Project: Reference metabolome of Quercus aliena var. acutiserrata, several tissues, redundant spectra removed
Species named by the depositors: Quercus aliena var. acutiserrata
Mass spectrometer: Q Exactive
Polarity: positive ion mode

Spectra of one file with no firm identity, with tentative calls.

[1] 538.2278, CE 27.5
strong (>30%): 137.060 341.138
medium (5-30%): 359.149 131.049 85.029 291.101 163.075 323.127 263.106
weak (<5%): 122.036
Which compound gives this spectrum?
[M+NH4]+ of C26H32O11; a weak lead is Matairesinoside, COc1cc(CC2COC(=O)C2Cc2ccc(OC3OC(CO)C(O)C(O)C3O)c(OC)c2)ccc1O or something close to it. Class: Lignan glycosides.
Peak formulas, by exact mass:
359.149 = C20H23O6+
341.138 = C20H21O5+
291.101 = C19H15O3+
263.106 = C18H15O2+
163.075 = C10H11O2+
137.060 = C8H9O2+
131.049 = C9H7O+
85.029 = C4H5O2+
Chance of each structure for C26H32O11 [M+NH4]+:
Matairesinoside, COc1cc(CC2COC(=O)C2Cc2ccc(OC3OC(CO)C(O)C(O)C3O)c(OC)c2)ccc1O: 0.50
Styraxlignolide d, COc1cc(CC2C(=O)OCC2Cc2ccc(OC3OC(CO)C(O)C(O)C3O)c(OC)c2)ccc1O: 0.08
other: 0.42

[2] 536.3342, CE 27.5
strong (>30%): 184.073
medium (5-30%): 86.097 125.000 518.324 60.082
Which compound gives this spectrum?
Likely formula C26H50NO8P ([M+H]+, ion C26H51NO8P+). Class: Glycerophospholipids.
Peak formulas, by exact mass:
518.324 = C26H49NO7P+ (H2O lost)
184.073 = C5H15NO4P+
125.000 = C2H6O4P+
86.097 = C5H12N+
60.082 = C3H10N+

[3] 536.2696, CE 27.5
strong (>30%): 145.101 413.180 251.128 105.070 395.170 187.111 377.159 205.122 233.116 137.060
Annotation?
Best ion formula, uncertain: C24H42NO12+.
Peak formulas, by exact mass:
251.128 = C14H19O4+
205.122 = C13H17O2+
187.111 = C13H15O+
145.101 = C11H13+
137.060 = C8H9O2+
105.070 = C8H9+
